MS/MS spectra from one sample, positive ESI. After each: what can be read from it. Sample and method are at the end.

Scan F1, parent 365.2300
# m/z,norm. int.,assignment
365.230,100,C19H34NaO5+ precursor
81.070,4,C6H9+
249.145,4,C13H22NaO3+
95.086,4,C7H11+
121.101,3,C9H13+
107.086,3,C8H11+
109.101,3,C8H13+
193.123,3,C12H17O2+
93.070,2,C7H9+
67.054,2,C5H7+
135.117,2,C10H15+
70.027,2,
59.049,2,C3H7O+
147.116,2,C11H15+
125.096,2,C8H13O+
99.044,2,C5H7O2+
145.101,2,C11H13+
105.070,2,C8H9+
Call: Tentative composition C19H34NaO5+. Another ion of the same compound would help confirm this. Estimated probability 0.57. RT = 355 s

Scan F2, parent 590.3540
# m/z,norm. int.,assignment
227.127,100,C12H19O4+
189.112,62,C9H17O4+
125.096,57,C8H13O+
385.222,48,C20H33O7+
89.060,37,C4H9O2+
97.101,34,C7H13+
555.316,29,C29H47O10+
95.085,26,C7H11+
59.049,25,C3H7O+
83.085,21,C6H11+
213.112,19,C11H17O4+
133.086,19,C6H13O3+
415.231,18,C21H35O8+
397.220,16,C21H33O7+
175.096,15,C8H15O4+
537.305,13,C29H45O9+
55.054,12,C4H7+
107.085,12,C8H11+
Call: Tentative composition C29H52NO11+. RT = 355 s

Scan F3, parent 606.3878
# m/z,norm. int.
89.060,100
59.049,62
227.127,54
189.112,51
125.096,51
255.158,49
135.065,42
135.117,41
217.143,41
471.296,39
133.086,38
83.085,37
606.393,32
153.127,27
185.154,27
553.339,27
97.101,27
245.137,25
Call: Small ions: 153.127 C10H17O+, 135.117 C10H15+, 135.065 C5H11O4+, 133.086 C6H13O3+, 125.096 C8H13O+, 97.101 C7H13+, 89.060 C4H9O2+, 83.085 C6H11+, 59.049 C3H7O+. Commonly read as 133.086 (polyethylene glycol unit), 89.060 (polyethylene glycol unit), though other structures fit. RT = 356 s

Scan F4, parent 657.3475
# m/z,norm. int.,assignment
227.127,100,C12H19O4+
59.049,91,C3H7O+
125.096,59,C8H13O+
189.112,58,C9H17O4+
469.243,44,C24H37O9+
89.060,42,C4H9O2+
97.101,35,C7H13+
117.091,33,C6H13O2+
397.222,33,C21H33O7+
415.232,25,C21H35O8+
133.086,22,C6H13O3+
83.085,16,C6H11+
107.085,15,C8H11+
451.232,15,C24H35O8+
639.333,14,
153.091,12,C9H13O2+
133.101,12,C10H13+
57.034,12,C3H5O+
Call: Likely formula C33H52O13 ([M+H]+, ion C33H53O13+). Estimated probability 0.89. RT = 356 s

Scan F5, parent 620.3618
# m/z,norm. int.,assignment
227.128,100,C12H19O4+
115.075,85,C6H11O2+
189.112,72,C9H17O4+
125.096,70,C8H13O+
89.060,65,C4H9O2+
255.159,59,C14H23O4+
415.232,53,C21H35O8+
397.222,47,C21H33O7+
97.101,41,C7H13+
241.143,40,C13H21O4+
59.049,38,C3H7O+
183.101,33,C10H15O3+
585.326,32,C30H49O11+
153.091,27,C9H13O2+
439.269,26,C24H39O7+
567.316,25,C30H47O10+
69.070,22,C5H9+
83.085,22,C6H11+
Call: Tentative composition C30H54NO12+. RT = 357 s

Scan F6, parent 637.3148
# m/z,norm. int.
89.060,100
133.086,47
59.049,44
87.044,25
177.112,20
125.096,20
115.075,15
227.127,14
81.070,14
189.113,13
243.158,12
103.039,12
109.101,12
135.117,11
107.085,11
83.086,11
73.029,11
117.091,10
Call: Small ions: 135.117 C10H15+, 133.086 C6H13O3+, 125.096 C8H13O+, 117.091 C6H13O2+, 115.075 C6H11O2+, 109.101 C8H13+, 107.085 C8H11+, 103.039 C4H7O3+, 89.060 C4H9O2+, 87.044 C4H7O2+, 83.086 C6H11+, 81.070 C6H9+, 73.029 C3H5O2+, 59.049 C3H7O+. Commonly read as 133.086 (polyethylene glycol unit), 89.060 (polyethylene glycol unit), though other structures fit. RT = 357 s

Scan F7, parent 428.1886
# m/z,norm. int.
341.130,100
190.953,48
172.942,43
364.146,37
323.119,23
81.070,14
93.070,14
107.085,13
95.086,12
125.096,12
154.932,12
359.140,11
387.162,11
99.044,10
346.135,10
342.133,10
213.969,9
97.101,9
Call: Small ions: 125.096 C8H13O+, 107.085 C8H11+, 99.044 C5H7O2+, 97.101 C7H13+, 95.086 C7H11+, 93.070 C7H9+, 81.070 C6H9+. RT = 357 s

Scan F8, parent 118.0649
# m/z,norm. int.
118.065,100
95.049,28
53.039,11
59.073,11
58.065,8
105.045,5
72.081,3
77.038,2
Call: Tentative composition C8H8N+. RT = 358 s

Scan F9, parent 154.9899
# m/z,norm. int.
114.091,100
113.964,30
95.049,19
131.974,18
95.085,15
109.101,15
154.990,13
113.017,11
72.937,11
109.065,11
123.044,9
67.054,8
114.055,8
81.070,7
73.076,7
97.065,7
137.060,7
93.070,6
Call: Reads as iron adduct ion (FeC4H7N2O+). This scan alone may not settle the call. Estimated probability 0.94. RT = 358 s

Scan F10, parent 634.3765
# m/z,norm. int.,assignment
227.128,100,C12H19O4+
189.112,68,C9H17O4+
429.248,62,C22H37O8+
411.237,58,C22H35O7+
125.096,56,C8H13O+
241.143,55,C13H21O4+
203.128,39,C10H19O4+
415.232,35,C21H35O8+
97.101,33,C7H13+
397.222,29,C21H33O7+
599.342,29,C31H51O11+
581.332,28,C31H49O10+
139.112,26,C9H15O+
89.060,18,C4H9O2+
153.091,18,C9H13O2+
149.060,15,C9H9O2+
121.101,14,C9H13+
171.101,12,C9H15O3+
Call: Tentative composition C31H56NO12+. RT = 358 s

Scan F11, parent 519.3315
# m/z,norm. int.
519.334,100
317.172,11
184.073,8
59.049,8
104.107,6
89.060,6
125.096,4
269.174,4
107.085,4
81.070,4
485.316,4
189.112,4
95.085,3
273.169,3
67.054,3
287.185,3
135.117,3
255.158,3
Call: Small ions: 135.117 C10H15+, 107.085 C8H11+, 104.107 C5H14NO+, 95.085 C7H11+, 89.060 C4H9O2+, 81.070 C6H9+, 67.054 C5H7+, 59.049 C3H7O+. Commonly read as 104.107 (choline), 89.060 (polyethylene glycol unit), though other structures fit. RT = 358 s

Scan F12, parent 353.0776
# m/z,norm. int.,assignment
311.126,100,
142.938,61,C2KO5+
353.078,39,C18H18KO5+ precursor
312.129,27,
81.070,24,C6H9+
95.085,19,C7H11+
59.049,15,C3H7O+
109.101,14,C8H13+
93.070,12,C7H9+
121.101,11,C9H13+
67.054,10,C5H7+
107.085,10,C8H11+
105.034,7,C7H5O+
83.085,7,C6H11+
133.101,7,C10H13+
123.117,7,
123.080,7,C8H11O+
57.070,7,C4H9+
Call: Likely formula C18H18O5 ([M+K]+, ion C18H18KO5+). This scan alone may not settle the call. Estimated probability 0.72. RT = 359 s

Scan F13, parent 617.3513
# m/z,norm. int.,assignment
227.127,100,C12H19O4+
189.112,71,C9H17O4+
125.096,66,C8H13O+
411.237,55,C22H35O7+
429.247,50,C22H37O8+
241.143,41,C13H21O4+
97.101,40,C7H13+
581.331,31,C31H49O10+
203.128,29,C10H19O4+
255.159,29,C14H23O4+
213.112,29,C11H17O4+
83.085,27,C6H11+
415.232,27,C21H35O8+
139.112,24,C9H15O+
599.342,24,C31H51O11+
153.091,23,C9H13O2+
217.143,20,C11H21O4+
397.221,19,C21H33O7+
Call: Tentative composition C31H53O12+. RT = 360 s

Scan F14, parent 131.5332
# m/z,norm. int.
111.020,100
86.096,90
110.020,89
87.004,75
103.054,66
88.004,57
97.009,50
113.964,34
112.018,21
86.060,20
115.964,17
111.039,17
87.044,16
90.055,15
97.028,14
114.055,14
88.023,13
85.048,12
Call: No annotation. RT = 361 s

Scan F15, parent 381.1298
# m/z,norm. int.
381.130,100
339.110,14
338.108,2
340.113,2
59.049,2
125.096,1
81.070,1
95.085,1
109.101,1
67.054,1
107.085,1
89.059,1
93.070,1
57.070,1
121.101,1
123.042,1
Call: The ion is C20H22NaO6+. Another ion of the same compound would help confirm this. RT = 362 s

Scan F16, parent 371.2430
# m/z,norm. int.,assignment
371.243,100,C20H35O6+ precursor
57.070,88,C4H9+
125.096,75,C8H13O+
97.101,63,C7H13+
189.112,62,C9H17O4+
268.263,51,
127.112,45,C8H15O+
93.070,40,C7H9+
83.085,28,C6H11+
109.101,25,C8H13+
67.054,20,C5H7+
227.127,20,C12H19O4+
55.054,19,C4H7+
107.085,18,C8H11+
81.070,17,C6H9+
111.080,15,C7H11O+
89.060,14,C4H9O2+
95.086,12,C7H11+
Call: Tentative composition C20H35O6+. Estimated probability 0.88. RT = 362 s

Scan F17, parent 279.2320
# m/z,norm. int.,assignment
149.023,100,
95.085,62,C7H11+
81.070,55,C6H9+
279.232,46,C18H31O2+ precursor
109.101,42,C8H13+
141.091,37,C8H13O2+
203.179,35,C15H23+
99.044,35,C5H7O2+
243.210,30,C18H27+
107.085,30,C8H11+
93.070,29,C7H9+
71.085,29,C5H11+
69.070,28,C5H9+
121.101,28,C9H13+
57.070,25,C4H9+
147.117,24,C11H15+
151.111,23,C10H15O+
133.101,22,C10H13+
Call: The ion is C18H31O2+. Class: Fatty Acyls. Estimated probability 1.00. RT = 364 s

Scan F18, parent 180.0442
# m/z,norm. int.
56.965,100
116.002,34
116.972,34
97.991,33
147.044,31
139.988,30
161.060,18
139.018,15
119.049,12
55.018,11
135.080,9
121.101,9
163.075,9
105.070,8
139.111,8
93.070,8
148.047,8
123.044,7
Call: Small ions: 105.070 C8H9+, 55.018 C3H3O+. RT = 365 s

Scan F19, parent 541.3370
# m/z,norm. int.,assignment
189.112,100,C9H17O4+
125.096,98,C8H13O+
109.101,79,C8H13+
541.338,73,C29H49O9+ precursor
97.101,70,C7H13+
67.054,57,C5H7+
369.227,57,C20H33O6+
227.127,50,C12H19O4+
59.049,50,C3H7O+
399.237,35,C21H35O7+
83.085,29,C6H11+
107.085,26,C8H11+
143.107,23,C8H15O2+
55.055,21,C4H7+
89.060,20,C4H9O2+
81.070,20,C6H9+
173.117,19,C9H17O3+
153.091,19,C9H13O2+
Call: Tentative composition C29H49O9+. This scan alone may not settle the call. Estimated probability 0.76. RT = 365 s

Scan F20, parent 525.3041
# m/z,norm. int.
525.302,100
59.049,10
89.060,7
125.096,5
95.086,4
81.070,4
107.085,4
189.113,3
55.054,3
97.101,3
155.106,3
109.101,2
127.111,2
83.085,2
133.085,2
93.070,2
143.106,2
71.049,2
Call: Candidate ion formulas, none certain: C28H45O9+ (100% of fragment height). Small ions: 155.106 C9H15O2+, 143.106 C8H15O2+, 127.111 C8H15O+, 125.096 C8H13O+, 109.101 C8H13+, 107.085 C8H11+, 97.101 C7H13+, 95.086 C7H11+, 93.070 C7H9+, 89.060 C4H9O2+, 83.085 C6H11+, 81.070 C6H9+, 71.049 C4H7O+, 59.049 C3H7O+, 55.054 C4H7+. Commonly read as 89.060 (polyethylene glycol unit), though other structures fit. RT = 365 s

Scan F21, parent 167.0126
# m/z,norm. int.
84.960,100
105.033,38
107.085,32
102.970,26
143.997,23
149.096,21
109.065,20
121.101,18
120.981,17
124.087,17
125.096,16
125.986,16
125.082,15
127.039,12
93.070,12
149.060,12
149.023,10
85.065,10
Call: Reads as calcium adduct ion (CaC5H7N2O2+). This scan alone may not settle the call. Estimated probability 0.87. RT = 365 s

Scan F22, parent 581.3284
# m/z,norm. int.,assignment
581.328,100,C29H50NaO10+ precursor
59.049,24,C3H7O+
89.060,18,C4H9O2+
125.096,15,C8H13O+
393.223,12,C20H34NaO6+
227.127,11,C12H19O4+
97.101,11,C7H13+
189.112,10,C9H17O4+
133.086,8,C6H13O3+
409.219,8,C20H34NaO7+
421.216,8,
107.085,7,C8H11+
81.070,7,C6H9+
67.054,6,C5H7+
439.270,6,C24H39O7+
83.085,5,C6H11+
195.099,5,C9H16NaO3+
117.091,5,C6H13O2+
Call: Tentative composition C29H50NaO10+. RT = 367 s

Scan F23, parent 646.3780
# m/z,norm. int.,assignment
89.060,100,C4H9O2+
59.049,54,C3H7O+
133.086,47,C6H13O3+
227.127,38,C12H19O4+
71.086,24,C5H11+
189.112,20,C9H17O4+
125.096,18,C8H13O+
101.060,17,C5H9O2+
87.044,17,C4H7O2+
177.112,17,C8H17O4+
117.091,16,C6H13O2+
441.249,16,C23H37O8+
423.238,15,C23H35O7+
57.070,14,C4H9+
133.101,14,C10H13+
253.143,13,C14H21O4+
131.070,13,C6H11O3+
107.086,12,C8H11+
Call: Tentative composition C32H56NO12+. Another ion of the same compound would help confirm this. Estimated probability 0.61. RT = 367 s

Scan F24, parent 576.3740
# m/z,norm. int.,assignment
227.127,100,C12H19O4+
125.096,84,C8H13O+
189.112,79,C9H17O4+
59.049,72,C3H7O+
89.060,65,C4H9O2+
369.227,50,C20H33O6+
399.237,48,C21H35O7+
541.337,43,C29H49O9+
97.101,42,C7H13+
109.101,42,C8H13+
67.054,34,C5H7+
245.138,32,C12H21O5+
133.086,30,C6H13O3+
387.238,26,C20H35O7+
81.070,25,C6H9+
95.086,24,C7H11+
83.085,22,C6H11+
107.085,20,C8H11+
Call: Tentative composition C29H54NO10+. RT = 367 s

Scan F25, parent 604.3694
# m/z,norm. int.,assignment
227.128,100,C12H19O4+
189.112,60,C9H17O4+
399.237,60,C21H35O7+
125.096,47,C8H13O+
89.060,37,C4H9O2+
569.331,33,C30H49O10+
97.101,31,C7H13+
397.221,31,C21H33O7+
109.101,25,C8H13+
415.232,24,C21H35O8+
59.049,21,C3H7O+
133.086,18,C6H13O3+
381.227,12,C21H33O6+
83.085,11,C6H11+
551.320,11,C30H47O9+
67.054,11,C5H7+
107.085,10,C8H11+
153.091,9,C9H13O2+
Call: Tentative composition C30H54NO11+. RT = 369 s

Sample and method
Source given for the study: built environment
MS platform: Q Exactive
Run details: method: C18 positive ESI Q Exactive Plus; material: leather surface swab; extract: 50% ethanol; surface location: couch_Rarmrest; setting: research building
Data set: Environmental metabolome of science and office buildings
